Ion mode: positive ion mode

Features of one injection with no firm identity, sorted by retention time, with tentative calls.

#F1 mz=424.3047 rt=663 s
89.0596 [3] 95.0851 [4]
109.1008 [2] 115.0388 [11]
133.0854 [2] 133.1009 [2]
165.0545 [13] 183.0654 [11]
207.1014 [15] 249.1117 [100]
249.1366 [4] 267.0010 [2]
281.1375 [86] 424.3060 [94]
By mass alone: 115.0388 C5H7O3+.

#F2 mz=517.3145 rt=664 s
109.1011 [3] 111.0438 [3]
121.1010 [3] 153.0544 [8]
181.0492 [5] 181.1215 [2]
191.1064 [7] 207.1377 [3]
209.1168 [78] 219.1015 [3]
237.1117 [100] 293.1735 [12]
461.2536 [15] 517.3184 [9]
By mass alone: 153.0544 C8H9O3+.

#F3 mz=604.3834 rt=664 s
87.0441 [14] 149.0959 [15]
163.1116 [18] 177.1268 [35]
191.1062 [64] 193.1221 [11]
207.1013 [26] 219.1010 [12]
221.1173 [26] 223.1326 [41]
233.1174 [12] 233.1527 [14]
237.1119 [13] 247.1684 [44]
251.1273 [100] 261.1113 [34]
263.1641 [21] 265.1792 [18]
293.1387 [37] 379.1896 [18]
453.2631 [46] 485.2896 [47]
By mass alone: 163.1116 C11H15O+, 149.0959 C10H13O+, 87.0441 C4H7O2+.
